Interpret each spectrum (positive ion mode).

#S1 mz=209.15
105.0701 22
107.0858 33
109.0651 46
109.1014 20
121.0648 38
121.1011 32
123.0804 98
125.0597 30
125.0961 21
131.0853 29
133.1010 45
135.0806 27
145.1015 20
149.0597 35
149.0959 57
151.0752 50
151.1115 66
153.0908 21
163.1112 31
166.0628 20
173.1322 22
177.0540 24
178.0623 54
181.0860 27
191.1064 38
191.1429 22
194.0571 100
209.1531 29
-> No annotation. RT 67 s.

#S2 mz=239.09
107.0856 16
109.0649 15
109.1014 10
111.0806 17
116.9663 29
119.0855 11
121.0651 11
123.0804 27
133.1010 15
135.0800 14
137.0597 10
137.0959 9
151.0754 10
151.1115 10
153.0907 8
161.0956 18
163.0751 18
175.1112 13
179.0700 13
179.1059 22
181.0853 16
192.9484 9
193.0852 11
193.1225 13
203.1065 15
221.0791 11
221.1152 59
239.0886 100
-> Small ions: 151.1115 C10H15O+, 137.0959 C9H13O+, 133.1010 C10H13+, 123.0804 C8H11O+, 121.0651 C8H9O+, 119.0855 C9H11+, 111.0806 C7H11O+, 109.1014 C8H13+, 109.0649 C7H9O+, 107.0856 C8H11+. RT 68 s.

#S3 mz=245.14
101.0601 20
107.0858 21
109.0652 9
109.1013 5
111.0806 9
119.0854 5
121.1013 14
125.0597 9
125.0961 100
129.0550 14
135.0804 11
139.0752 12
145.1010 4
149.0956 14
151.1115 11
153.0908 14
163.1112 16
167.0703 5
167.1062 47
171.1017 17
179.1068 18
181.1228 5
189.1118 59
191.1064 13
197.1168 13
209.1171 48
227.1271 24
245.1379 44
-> Small ions: 171.1017 C9H15O3+, 151.1115 C10H15O+, 129.0550 C6H9O3+, 125.0961 C8H13O+, 125.0597 C7H9O2+, 111.0806 C7H11O+, 109.0652 C7H9O+, 107.0858 C8H11+, 101.0601 C5H9O2+. RT 66 s.

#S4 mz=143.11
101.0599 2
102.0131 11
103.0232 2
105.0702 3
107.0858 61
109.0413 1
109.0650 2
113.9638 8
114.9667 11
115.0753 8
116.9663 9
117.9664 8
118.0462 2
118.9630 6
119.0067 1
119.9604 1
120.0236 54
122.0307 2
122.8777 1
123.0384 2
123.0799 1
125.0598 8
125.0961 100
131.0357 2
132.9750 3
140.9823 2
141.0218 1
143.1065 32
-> No annotation. RT 65 s.

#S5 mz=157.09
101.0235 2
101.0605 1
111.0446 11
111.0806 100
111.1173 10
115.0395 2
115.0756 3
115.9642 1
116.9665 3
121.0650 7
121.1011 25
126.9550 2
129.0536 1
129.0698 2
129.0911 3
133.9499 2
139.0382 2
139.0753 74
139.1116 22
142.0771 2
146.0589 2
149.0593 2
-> Not annotated. RT 68 s.

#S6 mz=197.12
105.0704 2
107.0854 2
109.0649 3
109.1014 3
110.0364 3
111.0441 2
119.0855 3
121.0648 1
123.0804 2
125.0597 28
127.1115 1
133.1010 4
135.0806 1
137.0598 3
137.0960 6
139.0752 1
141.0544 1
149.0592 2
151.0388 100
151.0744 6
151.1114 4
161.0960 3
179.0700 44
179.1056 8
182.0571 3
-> Unassigned. RT 68 s.

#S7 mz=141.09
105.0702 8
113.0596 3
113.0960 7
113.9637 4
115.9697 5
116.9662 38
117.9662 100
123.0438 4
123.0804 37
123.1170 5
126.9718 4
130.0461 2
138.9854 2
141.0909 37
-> Small ions: 123.0804 C8H11O+, 113.0960 C7H13O+. RT 65 s.

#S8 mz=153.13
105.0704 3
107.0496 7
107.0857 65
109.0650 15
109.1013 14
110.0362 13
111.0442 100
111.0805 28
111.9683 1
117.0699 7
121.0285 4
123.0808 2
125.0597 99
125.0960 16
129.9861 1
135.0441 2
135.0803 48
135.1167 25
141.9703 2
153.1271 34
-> No confident match or formula. RT 67 s.

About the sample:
Organisms in the study include: Homo sapiens, Felis catus
Acquired on: qExactive
Extract: 70% methanol swab extract
Method: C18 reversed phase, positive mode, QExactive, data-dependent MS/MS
Title: Fermentation Festival Samples GNPS
Accession: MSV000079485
